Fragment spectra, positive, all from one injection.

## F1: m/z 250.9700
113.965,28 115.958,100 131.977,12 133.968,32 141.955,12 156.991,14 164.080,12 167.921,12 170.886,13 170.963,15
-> Formula candidates: C7H8ClN2O2S2+ (57% of fragment height). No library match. RT 12.8 min.

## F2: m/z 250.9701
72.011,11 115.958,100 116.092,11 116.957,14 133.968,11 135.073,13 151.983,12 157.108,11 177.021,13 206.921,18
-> Formula candidates: C7H8ClN2O2S2+ (47% of fragment height). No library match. RT 4.9 min.

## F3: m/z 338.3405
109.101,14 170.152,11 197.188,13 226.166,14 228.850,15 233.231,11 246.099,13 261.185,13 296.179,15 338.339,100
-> Composition C22H44NO+; not identified further. A better scan would help confirm this. RT 14.9 min.

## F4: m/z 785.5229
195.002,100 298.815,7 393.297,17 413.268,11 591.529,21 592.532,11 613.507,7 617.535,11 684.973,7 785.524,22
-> Ion formula probably C41H79NaO10P+. RT 3.0 min.

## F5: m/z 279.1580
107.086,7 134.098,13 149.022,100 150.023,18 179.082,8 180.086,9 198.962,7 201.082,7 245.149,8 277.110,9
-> Ion C16H23O4+, likely [M+H]+ of C16H22O4; structure open. (p = 0.87). RT 15.0 min.
Peak formulas, by exact mass: 149.022 C8H5O3+; 107.086 C8H11+
Chance of each structure for C16H22O4 [M+H]+: Dibutyl phthalate, CCCCOC(=O)c1ccccc1C(=O)OCCCC, p=0.25; Octyl hydrogen phthalate, CCCCCCCCOC(=O)c1ccccc1C(=O)O, p=0.04; Diisobutyl phthalate, CC(C)COC(=O)c1ccccc1C(=O)OCC(C)C, p=0.03; something else, p=0.68

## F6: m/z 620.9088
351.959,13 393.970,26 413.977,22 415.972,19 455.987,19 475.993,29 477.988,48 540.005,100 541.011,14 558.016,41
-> Likely inorganic or metal-containing ion. (p = 0.80). RT 19.5 min.

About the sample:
Instrument: maXis
Run type: blank
Project: Cave Bacteria Metabolic Profiling
